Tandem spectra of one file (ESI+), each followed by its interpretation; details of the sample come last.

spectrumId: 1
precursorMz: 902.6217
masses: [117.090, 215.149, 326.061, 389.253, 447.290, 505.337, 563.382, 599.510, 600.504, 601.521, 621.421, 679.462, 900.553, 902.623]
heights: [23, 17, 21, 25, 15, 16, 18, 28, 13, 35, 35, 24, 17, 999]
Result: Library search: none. Formula: undetermined. Elutes at 11.0 min.

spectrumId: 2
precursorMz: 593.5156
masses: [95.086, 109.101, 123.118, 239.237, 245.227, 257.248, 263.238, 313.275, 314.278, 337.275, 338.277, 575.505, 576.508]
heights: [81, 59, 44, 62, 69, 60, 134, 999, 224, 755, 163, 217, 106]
ion: ["C7H11+", "C8H13+", "C9H15+", "C16H31O+", "C18H29+", "C16H33O2+", "C18H31O+", "C19H37O3+", null, "C21H37O3+", null, "C37H67O4+", null]
Result: Tentative composition C37H69O5+. Elutes at 10.6 min.

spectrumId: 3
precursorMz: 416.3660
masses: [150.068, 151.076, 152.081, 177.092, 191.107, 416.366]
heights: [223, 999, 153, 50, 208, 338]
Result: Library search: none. Tentative formulas, best first: C24H51NO2P+ (score 0.17, explains 75%). Elutes at 10.9 min.

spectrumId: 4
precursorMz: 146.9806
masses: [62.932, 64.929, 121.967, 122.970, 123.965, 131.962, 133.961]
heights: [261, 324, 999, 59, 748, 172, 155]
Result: Likely inorganic or metal-containing ion. Elutes at 10.9 min.

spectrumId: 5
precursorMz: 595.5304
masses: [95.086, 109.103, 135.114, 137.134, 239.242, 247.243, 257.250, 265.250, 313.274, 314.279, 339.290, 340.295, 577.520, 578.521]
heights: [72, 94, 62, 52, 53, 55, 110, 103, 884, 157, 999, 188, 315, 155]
ion: ["C7H11+", null, null, "C10H17+", null, "C18H31+", null, null, "C19H37O3+", null, "C21H39O3+", null, "C37H69O4+", null]
Result: Tentative composition C37H71O5+. Elutes at 11.1 min.

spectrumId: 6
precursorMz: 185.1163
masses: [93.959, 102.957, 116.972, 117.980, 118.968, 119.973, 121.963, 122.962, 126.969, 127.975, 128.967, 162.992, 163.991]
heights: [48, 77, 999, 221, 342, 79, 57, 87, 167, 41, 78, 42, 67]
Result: Likely inorganic or metal-containing ion. Elutes at 11.5 min.

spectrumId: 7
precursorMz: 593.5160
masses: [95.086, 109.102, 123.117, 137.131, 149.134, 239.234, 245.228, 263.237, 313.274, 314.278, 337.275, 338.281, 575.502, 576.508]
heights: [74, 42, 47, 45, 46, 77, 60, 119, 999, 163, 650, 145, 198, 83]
ion: ["C7H11+", "C8H13+", "C9H15+", null, "C11H17+", null, "C18H29+", null, "C19H37O3+", null, "C21H37O3+", null, null, null]
Result: Tentative composition C37H69O5+. Elutes at 11.2 min.

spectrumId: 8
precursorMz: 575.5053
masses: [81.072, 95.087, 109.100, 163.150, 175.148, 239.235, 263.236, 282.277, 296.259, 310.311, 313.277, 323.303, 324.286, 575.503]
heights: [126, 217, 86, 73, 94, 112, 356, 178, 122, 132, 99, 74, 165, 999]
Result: The ion is C37H67O4+. A better scan would help confirm this. Elutes at 10.7 min.

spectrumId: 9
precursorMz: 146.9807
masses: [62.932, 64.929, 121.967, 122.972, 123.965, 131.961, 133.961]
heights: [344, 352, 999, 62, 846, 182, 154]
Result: Likely inorganic or metal-containing ion. Elutes at 11.7 min.

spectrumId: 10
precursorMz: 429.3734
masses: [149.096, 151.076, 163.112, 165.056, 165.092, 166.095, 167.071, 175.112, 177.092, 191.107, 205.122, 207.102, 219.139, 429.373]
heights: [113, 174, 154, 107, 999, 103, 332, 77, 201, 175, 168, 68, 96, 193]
ion: ["C10H13O+", "C9H11O2+", "C11H15O+", null, "C10H13O2+", null, null, "C12H15O+", "C11H13O2+", "C12H15O2+", null, null, "C14H19O2+", "precursor"]
Result: Tentative composition C29H49O2+. Elutes at 10.7 min.
Structure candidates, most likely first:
  Cc1c(C)c2c(c(C)c1O)C=CC(C)(CCCC(C)CCCC(C)CCCC(C)C)O2 as [M+H]+ 0.30
  Tocopherylquinone, CC1=C(C)C(=O)C(CCC(C)(O)CCCC(C)CCCC(C)CCCC(C)C)=C(C)C1=O as [M+H-H2O]+ 0.07
  other 0.63

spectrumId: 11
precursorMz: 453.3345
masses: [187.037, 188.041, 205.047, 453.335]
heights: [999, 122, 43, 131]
ion: ["C9H8NaO3+", null, null, "precursor"]
Result: Tentative composition C28H46NaO3+. Elutes at 10.7 min.
Structure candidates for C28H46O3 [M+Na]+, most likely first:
  Cc1c(O)cc2c(c1C=O)OC(C)(CCCC(C)CCCC(C)CCCC(C)C)CC2 0.11
  Cc1cc(O)c(C=O)c2c1OC(C)(CCCC(C)CCCC(C)CCCC(C)C)CC2 0.10
  CC(=O)c1c(O)ccc2c1OC(C)(CCCC(C)CCCC(C)CCCC(C)C)CC2 0.06
  CC(=O)c1cc2c(cc1O)OC(C)(CCCC(C)CCCC(C)CCCC(C)C)CC2 0.04
  other 0.69

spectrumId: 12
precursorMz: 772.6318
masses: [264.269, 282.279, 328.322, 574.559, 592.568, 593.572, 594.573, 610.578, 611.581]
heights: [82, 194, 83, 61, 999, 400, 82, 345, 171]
ion: ["C18H34N+", "C18H36NO+", "C20H42NO2+", "C38H72NO2+", "C38H74NO3+", null, null, "C38H76NO4+", null]
Result: Likely formula C44H85NO9 ([M+H]+, ion C44H86NO9+). Class: Sphingolipids. Elutes at 11.3 min.

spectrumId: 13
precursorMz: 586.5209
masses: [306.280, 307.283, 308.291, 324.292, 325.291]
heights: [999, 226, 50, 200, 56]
ion: ["C20H36NO+", null, null, "C20H38NO2+", "C24H37+"]
Result: Likely formula C38H67NO3 ([M+H]+, ion C38H68NO3+). Class: Fatty Acyls. Elutes at 11.4 min.
Structure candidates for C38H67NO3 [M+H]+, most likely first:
  CCCCCC=CCC=CCCCCCCCC(=O)NCCOC(=O)CCCCCCCC=CCC=CCCCCC (in silico) 0.17
  CCCCCC=CCC=CCCCCCCCC(=O)N(CCO)C(=O)CCCCCCCC=CCC=CCCCCC 0.14
  other 0.69

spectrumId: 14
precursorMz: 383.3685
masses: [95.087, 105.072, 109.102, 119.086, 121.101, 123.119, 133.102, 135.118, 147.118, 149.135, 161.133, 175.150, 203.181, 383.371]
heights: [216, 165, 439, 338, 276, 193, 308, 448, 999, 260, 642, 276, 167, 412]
ion: [null, null, "C8H13+", "C9H11+", "C9H13+", null, "C10H13+", "C10H15+", "C11H15+", null, "C12H17+", null, null, "precursor"]
Result: The ion is C28H47+. Class: Steroids and steroid derivatives. Elutes at 11.3 min.
Structure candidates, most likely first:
  Campesterol, CC(C)C(C)CCC(C)C1CCC2C3CC=C4CC(O)CCC4(C)C3CCC12C as [M+H-H2O]+ 0.30
  6alpha-hydroxycampestanol, CC(C)C(C)CCC(C)C1CCC2C3CC(O)C4CC(O)CCC4(C)C3CCC12C as [M+H-2H2O]+ 0.04
  other 0.66

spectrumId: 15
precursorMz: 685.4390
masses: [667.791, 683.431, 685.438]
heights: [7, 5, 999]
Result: The ion is C42H63NaO4P+. Another ion of the same compound would help confirm this. Elutes at 11.8 min.

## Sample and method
Source given for the study: food metagenome
Acquired on: maXis
Extract: ethanol-water (19:1)
Setting: solid material, frozen
Food category: food_source_plant
Method: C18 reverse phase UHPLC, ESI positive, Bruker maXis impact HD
Material: Muffin_NFS
Dataset: GFOP - Food - Beverage - Data set 1
Tags: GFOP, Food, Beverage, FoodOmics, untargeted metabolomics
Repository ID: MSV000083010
